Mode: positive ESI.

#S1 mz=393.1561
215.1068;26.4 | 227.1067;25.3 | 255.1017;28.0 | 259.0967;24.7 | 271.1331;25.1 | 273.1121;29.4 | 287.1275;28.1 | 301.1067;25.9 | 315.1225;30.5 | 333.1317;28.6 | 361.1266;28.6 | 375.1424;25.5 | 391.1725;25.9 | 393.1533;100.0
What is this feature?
Likely formula C20H24O8 ([M+H]+, ion C20H25O8+). RT = 405 s.
Fragment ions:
215.1068 C14H15O2+
227.1067 C15H15O2+
255.1017 C16H15O3+
259.0967 C15H15O4+
271.1331 C17H19O3+
273.1121 C16H17O4+
287.1275 C17H19O4+
301.1067 C17H17O5+
315.1225 C18H19O5+
393.1533 precursor

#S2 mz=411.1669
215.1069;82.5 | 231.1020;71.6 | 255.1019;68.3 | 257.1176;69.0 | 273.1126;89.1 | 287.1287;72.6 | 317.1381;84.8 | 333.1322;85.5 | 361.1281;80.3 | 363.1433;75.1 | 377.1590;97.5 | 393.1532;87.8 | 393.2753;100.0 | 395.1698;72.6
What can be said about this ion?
Ion formula probably C20H27O9+. RT = 407 s.
Fragment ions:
215.1069 C14H15O2+
231.1020 C14H15O3+
257.1176 C16H17O3+
273.1126 C16H17O4+
287.1287 C17H19O4+
317.1381 C18H21O5+
333.1322 C18H21O6+
361.1281 C19H21O7+
363.1433 C19H23O7+
393.1532 C20H25O8+

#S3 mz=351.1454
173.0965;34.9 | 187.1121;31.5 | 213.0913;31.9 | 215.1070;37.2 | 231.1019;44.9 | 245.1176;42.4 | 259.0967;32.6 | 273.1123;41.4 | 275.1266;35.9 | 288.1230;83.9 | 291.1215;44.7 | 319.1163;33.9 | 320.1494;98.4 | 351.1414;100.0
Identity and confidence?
Formula: undetermined. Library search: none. RT = 407 s

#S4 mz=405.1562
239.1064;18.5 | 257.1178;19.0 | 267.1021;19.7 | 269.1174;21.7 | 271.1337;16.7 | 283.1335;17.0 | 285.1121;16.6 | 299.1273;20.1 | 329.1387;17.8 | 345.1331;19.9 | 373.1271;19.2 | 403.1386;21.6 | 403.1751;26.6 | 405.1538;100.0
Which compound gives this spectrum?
Ion formula probably C21H25O8+. RT = 407 s.
Fragment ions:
239.1064 C16H15O2+
257.1178 C16H17O3+
267.1021 C17H15O3+
269.1174 C17H17O3+
271.1337 C17H19O3+
283.1335 C18H19O3+
285.1121 C17H17O4+
299.1273 C18H19O4+
329.1387 C19H21O5+
345.1331 C19H21O6+
373.1271 C20H21O7+
405.1538 precursor

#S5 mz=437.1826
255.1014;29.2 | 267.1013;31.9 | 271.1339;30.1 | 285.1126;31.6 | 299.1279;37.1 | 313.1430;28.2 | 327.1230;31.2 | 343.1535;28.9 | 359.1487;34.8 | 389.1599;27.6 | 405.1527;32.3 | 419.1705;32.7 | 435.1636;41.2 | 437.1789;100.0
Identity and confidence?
Ion formula probably C22H29O9+. RT = 408 s.
Fragment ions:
255.1014 C16H15O3+
271.1339 C17H19O3+
285.1126 C17H17O4+
299.1279 C18H19O4+
313.1430 C19H21O4+
327.1230 C19H19O5+
343.1535 C20H23O5+
359.1487 C20H23O6+
389.1599 C21H25O7+
419.1705 C22H27O8+
437.1789 precursor

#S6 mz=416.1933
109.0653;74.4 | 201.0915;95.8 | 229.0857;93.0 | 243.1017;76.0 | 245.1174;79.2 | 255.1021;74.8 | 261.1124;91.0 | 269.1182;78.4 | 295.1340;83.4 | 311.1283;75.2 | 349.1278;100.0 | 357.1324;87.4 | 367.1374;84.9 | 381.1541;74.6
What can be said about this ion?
Ion formula probably C19H30NO9+. Another ion of the same compound would help confirm this. RT = 409 s.
Fragment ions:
109.0653 C7H9O+
201.0915 C13H13O2+
255.1021 C16H15O3+
269.1182 C17H17O3+
349.1278 C18H21O7+
381.1541 C19H25O8+

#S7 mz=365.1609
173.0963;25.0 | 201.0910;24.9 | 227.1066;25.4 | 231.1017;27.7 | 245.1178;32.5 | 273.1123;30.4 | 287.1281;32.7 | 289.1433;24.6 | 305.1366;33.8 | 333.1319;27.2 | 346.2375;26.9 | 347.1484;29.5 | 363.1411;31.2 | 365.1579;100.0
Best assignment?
Likely formula C19H24O7 ([M+H]+, ion C19H25O7+). RT = 409 s.
Fragment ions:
173.0963 C12H13O+
201.0910 C13H13O2+
227.1066 C15H15O2+
231.1017 C14H15O3+
245.1178 C15H17O3+
273.1123 C16H17O4+
287.1281 C17H19O4+
289.1433 C17H21O4+
347.1484 C19H23O6+
365.1579 precursor

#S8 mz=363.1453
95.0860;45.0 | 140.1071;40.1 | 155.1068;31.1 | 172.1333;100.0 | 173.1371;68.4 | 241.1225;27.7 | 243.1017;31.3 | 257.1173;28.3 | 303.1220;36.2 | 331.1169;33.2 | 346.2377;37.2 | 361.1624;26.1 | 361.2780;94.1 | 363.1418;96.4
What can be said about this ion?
Small ions: 95.0860 C7H11+. Formula: undetermined. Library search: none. RT = 409 s

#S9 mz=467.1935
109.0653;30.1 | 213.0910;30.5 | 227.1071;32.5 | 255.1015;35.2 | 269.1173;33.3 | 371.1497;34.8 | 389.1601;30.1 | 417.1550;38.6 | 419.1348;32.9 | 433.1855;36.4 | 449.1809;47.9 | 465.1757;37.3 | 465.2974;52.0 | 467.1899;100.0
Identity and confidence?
Ion formula probably C23H31O10+. RT = 410 s.
Fragment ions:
109.0653 C7H9O+
213.0910 C14H13O2+
227.1071 C15H15O2+
255.1015 C16H15O3+
269.1173 C17H17O3+
371.1497 C21H23O6+
389.1601 C21H25O7+
417.1550 C22H25O8+
419.1348 C21H23O9+
449.1809 C23H29O9+
467.1899 precursor

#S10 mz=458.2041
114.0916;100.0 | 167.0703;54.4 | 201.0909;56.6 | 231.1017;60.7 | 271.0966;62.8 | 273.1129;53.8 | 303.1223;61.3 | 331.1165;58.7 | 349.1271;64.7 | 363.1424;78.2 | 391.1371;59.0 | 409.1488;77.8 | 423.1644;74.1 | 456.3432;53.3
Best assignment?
Ion formula probably C21H32NO10+. A better scan would help confirm this. RT = 412 s.
Fragment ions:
167.0703 C9H11O3+
201.0909 C13H13O2+
231.1017 C14H15O3+
331.1165 C18H19O6+
349.1271 C18H21O7+
409.1488 C20H25O9+
423.1644 C21H27O9+

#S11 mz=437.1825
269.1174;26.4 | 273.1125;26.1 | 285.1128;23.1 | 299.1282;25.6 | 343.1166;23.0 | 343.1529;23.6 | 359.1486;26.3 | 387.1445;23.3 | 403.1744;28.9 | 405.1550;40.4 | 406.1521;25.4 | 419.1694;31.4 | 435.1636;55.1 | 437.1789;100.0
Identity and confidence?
Ion formula probably C22H29O9+. RT = 414 s.
Fragment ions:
269.1174 C17H17O3+
273.1125 C16H17O4+
285.1128 C17H17O4+
299.1282 C18H19O4+
343.1166 C19H19O6+
343.1529 C20H23O5+
359.1486 C20H23O6+
387.1445 C21H23O7+
405.1550 C21H25O8+
419.1694 C22H27O8+
437.1789 precursor
Chance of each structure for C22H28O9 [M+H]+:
holocanthone, CC(=O)OC1C(=O)OC2CC3C(C)=CC(=O)C(O)C3(C)C3C4(O)OCC23C1C(C)C4O (37%)
COC(=O)C(CC(=O)O)C1(C)CCC2C(=O)OC(c3ccoc3)CC2(C)C1C(=O)OC (8%)
COC(=O)CC(C(=O)OC)C1(C)CCC2C(=O)OC(c3ccoc3)CC2C1C(=O)OC (7%)
something else (48%)

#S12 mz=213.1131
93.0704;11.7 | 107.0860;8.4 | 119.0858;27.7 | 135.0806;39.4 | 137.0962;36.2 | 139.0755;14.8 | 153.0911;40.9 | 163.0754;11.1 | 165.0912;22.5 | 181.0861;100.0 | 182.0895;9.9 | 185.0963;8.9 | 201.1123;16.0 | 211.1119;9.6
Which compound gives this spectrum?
Likely formula C11H16O4 ([M+H]+, ion C11H17O4+). RT = 414 s.
Fragment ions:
93.0704 C7H9+
107.0860 C8H11+
119.0858 C9H11+
135.0806 C9H11O+
137.0962 C9H13O+
139.0755 C8H11O2+
153.0911 C9H13O2+
163.0754 C10H11O2+
165.0912 C10H13O2+
181.0861 C10H13O3+

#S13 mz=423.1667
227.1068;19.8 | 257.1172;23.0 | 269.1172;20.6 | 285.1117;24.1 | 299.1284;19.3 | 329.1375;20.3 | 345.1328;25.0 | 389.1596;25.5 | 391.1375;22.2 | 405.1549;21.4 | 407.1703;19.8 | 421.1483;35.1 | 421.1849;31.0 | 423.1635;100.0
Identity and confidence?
Ion formula C21H27O9+; adduct and structure open. RT = 418 s.
Fragment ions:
227.1068 C15H15O2+
257.1172 C16H17O3+
269.1172 C17H17O3+
285.1117 C17H17O4+
299.1284 C18H19O4+
329.1375 C19H21O5+
345.1328 C19H21O6+
391.1375 C20H23O8+
405.1549 C21H25O8+
423.1635 precursor

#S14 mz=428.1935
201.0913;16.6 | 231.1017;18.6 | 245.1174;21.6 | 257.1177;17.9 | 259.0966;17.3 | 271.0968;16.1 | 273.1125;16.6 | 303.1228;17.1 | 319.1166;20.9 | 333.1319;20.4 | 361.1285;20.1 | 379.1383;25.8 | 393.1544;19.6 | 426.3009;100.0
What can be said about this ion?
Likely formula C20H26O9 ([M+NH4]+, ion C20H30NO9+). RT = 419 s.
Fragment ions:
201.0913 C13H13O2+
231.1017 C14H15O3+
245.1174 C15H17O3+
303.1228 C17H19O5+
319.1166 C17H19O6+
361.1285 C19H21O7+
379.1383 C19H23O8+
393.1544 C20H25O8+

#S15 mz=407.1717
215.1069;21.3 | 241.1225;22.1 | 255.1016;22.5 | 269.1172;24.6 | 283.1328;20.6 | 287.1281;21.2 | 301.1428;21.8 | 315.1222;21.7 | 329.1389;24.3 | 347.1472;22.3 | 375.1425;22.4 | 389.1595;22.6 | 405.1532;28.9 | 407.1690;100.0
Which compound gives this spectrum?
Ion formula probably C21H27O8+. RT = 421 s.
Fragment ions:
215.1069 C14H15O2+
241.1225 C16H17O2+
255.1016 C16H15O3+
269.1172 C17H17O3+
283.1328 C18H19O3+
287.1281 C17H19O4+
301.1428 C18H21O4+
315.1222 C18H19O5+
329.1389 C19H21O5+
389.1595 C21H25O7+
407.1690 precursor

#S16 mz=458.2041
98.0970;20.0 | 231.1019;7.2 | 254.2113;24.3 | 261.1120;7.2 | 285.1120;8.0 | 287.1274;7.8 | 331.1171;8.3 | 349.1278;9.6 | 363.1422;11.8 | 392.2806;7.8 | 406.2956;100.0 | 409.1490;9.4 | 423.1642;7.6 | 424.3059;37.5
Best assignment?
Small ions: 98.0970 C6H12N+. Formula: undetermined. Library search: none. RT = 424 s

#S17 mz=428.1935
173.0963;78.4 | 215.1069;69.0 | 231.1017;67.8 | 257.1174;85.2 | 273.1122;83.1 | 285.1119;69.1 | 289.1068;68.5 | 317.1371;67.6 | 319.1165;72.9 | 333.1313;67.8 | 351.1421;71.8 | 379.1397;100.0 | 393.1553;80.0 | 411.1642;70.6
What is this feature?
Ion formula probably C20H30NO9+. RT = 426 s.
Fragment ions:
173.0963 C12H13O+
215.1069 C14H15O2+
231.1017 C14H15O3+
285.1119 C17H17O4+
319.1165 C17H19O6+
379.1397 C19H23O8+
393.1553 C20H25O8+
411.1642 C20H27O9+

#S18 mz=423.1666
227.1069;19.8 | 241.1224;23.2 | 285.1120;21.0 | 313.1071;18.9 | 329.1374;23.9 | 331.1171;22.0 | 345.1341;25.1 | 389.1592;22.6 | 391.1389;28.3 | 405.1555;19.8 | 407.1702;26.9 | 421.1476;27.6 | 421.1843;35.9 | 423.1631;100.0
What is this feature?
Likely formula C21H26O9 ([M+H]+, ion C21H27O9+). RT = 427 s.
Fragment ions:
227.1069 C15H15O2+
241.1224 C16H17O2+
285.1120 C17H17O4+
313.1071 C18H17O5+
329.1374 C19H21O5+
331.1171 C18H19O6+
345.1341 C19H21O6+
391.1389 C20H23O8+
405.1555 C21H25O8+
423.1631 precursor

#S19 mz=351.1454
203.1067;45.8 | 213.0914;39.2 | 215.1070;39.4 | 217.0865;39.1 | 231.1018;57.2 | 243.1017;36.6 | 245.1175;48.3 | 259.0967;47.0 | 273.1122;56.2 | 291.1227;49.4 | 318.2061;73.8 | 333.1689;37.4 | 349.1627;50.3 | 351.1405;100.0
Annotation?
Likely formula C18H22O7 ([M+H]+, ion C18H23O7+). RT = 428 s.
Fragment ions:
203.1067 C13H15O2+
213.0914 C14H13O2+
215.1070 C14H15O2+
217.0865 C13H13O3+
231.1018 C14H15O3+
243.1017 C15H15O3+
245.1175 C15H17O3+
259.0967 C15H15O4+
273.1122 C16H17O4+
291.1227 C16H19O5+

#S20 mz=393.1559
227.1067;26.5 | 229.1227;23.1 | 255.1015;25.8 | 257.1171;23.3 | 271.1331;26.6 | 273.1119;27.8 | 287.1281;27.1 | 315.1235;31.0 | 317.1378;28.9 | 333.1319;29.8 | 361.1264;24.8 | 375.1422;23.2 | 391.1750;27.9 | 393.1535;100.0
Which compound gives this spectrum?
Likely formula C20H24O8 ([M+H]+, ion C20H25O8+). RT = 430 s.
Fragment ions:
227.1067 C15H15O2+
229.1227 C15H17O2+
255.1015 C16H15O3+
257.1171 C16H17O3+
271.1331 C17H19O3+
273.1119 C16H17O4+
287.1281 C17H19O4+
315.1235 C18H19O5+
317.1378 C18H21O5+
393.1535 precursor

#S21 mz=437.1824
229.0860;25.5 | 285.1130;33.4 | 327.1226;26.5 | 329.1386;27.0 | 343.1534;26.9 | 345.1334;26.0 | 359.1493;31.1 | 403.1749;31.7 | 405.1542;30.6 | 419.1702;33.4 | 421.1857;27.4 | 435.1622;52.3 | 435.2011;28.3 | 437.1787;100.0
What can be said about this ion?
Ion formula probably C22H29O9+. RT = 431 s.
Fragment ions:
229.0860 C14H13O3+
285.1130 C17H17O4+
327.1226 C19H19O5+
329.1386 C19H21O5+
343.1534 C20H23O5+
345.1334 C19H21O6+
359.1493 C20H23O6+
405.1542 C21H25O8+
419.1702 C22H27O8+
437.1787 precursor
Chance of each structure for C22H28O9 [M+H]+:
holocanthone, CC(=O)OC1C(=O)OC2CC3C(C)=CC(=O)C(O)C3(C)C3C4(O)OCC23C1C(C)C4O (20%)
Samaderine X, CC(=O)OC1C(=O)OC2CC3C(C)=CC(=O)C(O)C3(C)C3C(O)C(O)C4(C)OCC23C14 (4%)
something else (76%)

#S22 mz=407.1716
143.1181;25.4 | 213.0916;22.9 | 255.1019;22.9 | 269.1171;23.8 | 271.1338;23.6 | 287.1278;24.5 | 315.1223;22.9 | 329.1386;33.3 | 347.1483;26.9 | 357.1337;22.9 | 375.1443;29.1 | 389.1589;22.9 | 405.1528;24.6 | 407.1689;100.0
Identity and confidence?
Ion formula C21H27O8+; adduct and structure open. A better scan would help confirm this. RT = 432 s.
Fragment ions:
213.0916 C14H13O2+
255.1019 C16H15O3+
269.1171 C17H17O3+
271.1338 C17H19O3+
287.1278 C17H19O4+
315.1223 C18H19O5+
329.1386 C19H21O5+
347.1483 C19H23O6+
357.1337 C20H21O6+
375.1443 C20H23O7+
389.1589 C21H25O7+
407.1689 precursor

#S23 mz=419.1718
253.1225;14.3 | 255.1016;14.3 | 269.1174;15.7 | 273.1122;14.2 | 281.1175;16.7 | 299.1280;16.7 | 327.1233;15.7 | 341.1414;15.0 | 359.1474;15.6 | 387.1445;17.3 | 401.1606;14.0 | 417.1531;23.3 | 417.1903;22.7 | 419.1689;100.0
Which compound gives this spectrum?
Likely formula C22H26O8 ([M+H]+, ion C22H27O8+). RT = 432 s.
Fragment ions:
253.1225 C17H17O2+
255.1016 C16H15O3+
269.1174 C17H17O3+
273.1122 C16H17O4+
281.1175 C18H17O3+
299.1280 C18H19O4+
327.1233 C19H19O5+
387.1445 C21H23O7+
401.1606 C22H25O7+
419.1689 precursor

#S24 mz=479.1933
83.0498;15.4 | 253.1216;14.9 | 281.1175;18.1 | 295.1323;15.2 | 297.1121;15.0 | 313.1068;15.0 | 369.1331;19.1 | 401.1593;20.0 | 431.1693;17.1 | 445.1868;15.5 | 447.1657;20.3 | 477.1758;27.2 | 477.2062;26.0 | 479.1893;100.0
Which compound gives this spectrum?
Ion formula probably C24H31O10+. RT = 433 s.
Fragment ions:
83.0498 C5H7O+
253.1216 C17H17O2+
281.1175 C18H17O3+
295.1323 C19H19O3+
297.1121 C18H17O4+
313.1068 C18H17O5+
369.1331 C21H21O6+
401.1593 C22H25O7+
431.1693 C23H27O8+
447.1657 C23H27O9+
479.1893 precursor

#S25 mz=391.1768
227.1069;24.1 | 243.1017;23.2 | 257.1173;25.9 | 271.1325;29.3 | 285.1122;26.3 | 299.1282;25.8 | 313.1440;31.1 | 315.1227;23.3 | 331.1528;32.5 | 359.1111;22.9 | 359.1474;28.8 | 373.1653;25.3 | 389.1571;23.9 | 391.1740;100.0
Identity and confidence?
Likely formula C21H26O7 ([M+H]+, ion C21H27O7+). RT = 433 s.
Fragment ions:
227.1069 C15H15O2+
243.1017 C15H15O3+
257.1173 C16H17O3+
271.1325 C17H19O3+
285.1122 C17H17O4+
299.1282 C18H19O4+
313.1440 C19H21O4+
315.1227 C18H19O5+
373.1653 C21H25O6+
391.1740 precursor

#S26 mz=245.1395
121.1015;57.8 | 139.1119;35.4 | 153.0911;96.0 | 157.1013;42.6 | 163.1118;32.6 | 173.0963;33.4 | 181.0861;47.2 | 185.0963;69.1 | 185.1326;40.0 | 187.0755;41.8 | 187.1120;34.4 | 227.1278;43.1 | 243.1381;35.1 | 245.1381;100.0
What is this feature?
Ion formula probably C12H21O5+. RT = 433 s.
Fragment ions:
121.1015 C9H13+
139.1119 C9H15O+
153.0911 C9H13O2+
163.1118 C11H15O+
173.0963 C12H13O+
181.0861 C10H13O3+
227.1278 C12H19O4+
245.1381 precursor

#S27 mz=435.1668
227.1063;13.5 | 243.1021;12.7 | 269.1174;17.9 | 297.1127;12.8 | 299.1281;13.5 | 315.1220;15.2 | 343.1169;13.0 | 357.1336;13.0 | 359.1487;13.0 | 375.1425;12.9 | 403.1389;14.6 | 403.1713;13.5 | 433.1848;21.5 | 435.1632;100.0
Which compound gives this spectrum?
Ion formula probably C22H27O9+. RT = 434 s.
Fragment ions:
227.1063 C15H15O2+
243.1021 C15H15O3+
269.1174 C17H17O3+
297.1127 C18H17O4+
299.1281 C18H19O4+
315.1220 C18H19O5+
343.1169 C19H19O6+
357.1336 C20H21O6+
359.1487 C20H23O6+
403.1389 C21H23O8+
435.1632 precursor

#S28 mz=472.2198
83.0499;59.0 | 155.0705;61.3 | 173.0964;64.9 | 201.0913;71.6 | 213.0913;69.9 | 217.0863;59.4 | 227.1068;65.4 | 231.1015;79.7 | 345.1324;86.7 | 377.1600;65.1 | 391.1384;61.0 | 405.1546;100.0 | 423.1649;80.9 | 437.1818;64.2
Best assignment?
Ion formula probably C22H34NO10+. RT = 434 s.
Fragment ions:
83.0499 C5H7O+
155.0705 C8H11O3+
173.0964 C12H13O+
201.0913 C13H13O2+
213.0913 C14H13O2+
217.0863 C13H13O3+
227.1068 C15H15O2+
231.1015 C14H15O3+
345.1324 C19H21O6+
377.1600 C20H25O7+
391.1384 C20H23O8+
405.1546 C21H25O8+
423.1649 C21H27O9+
437.1818 C22H29O9+

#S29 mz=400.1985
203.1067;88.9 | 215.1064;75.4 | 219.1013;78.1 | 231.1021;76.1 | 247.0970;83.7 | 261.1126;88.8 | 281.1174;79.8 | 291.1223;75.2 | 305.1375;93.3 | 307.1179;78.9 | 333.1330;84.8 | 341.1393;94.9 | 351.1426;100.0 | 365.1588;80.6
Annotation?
Likely formula C19H26O8 ([M+NH4]+, ion C19H30NO8+). RT = 435 s.
Fragment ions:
203.1067 C13H15O2+
215.1064 C14H15O2+
219.1013 C13H15O3+
281.1174 C18H17O3+
291.1223 C16H19O5+
305.1375 C17H21O5+
307.1179 C16H19O6+
333.1330 C18H21O6+
365.1588 C19H25O7+

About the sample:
Listed for the study as a whole: Synechococcus, environmental samples
Mass spectrometer: Q Exactive HF-X
Preparation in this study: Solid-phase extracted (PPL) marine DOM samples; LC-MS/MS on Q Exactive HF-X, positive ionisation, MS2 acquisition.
Method: positive mode, MS2, Q Exactive HF-X
Dataset: DOM Interlab-LCMS 2021 - lab 18
Tags: DOM, Interlab LCMS
Repository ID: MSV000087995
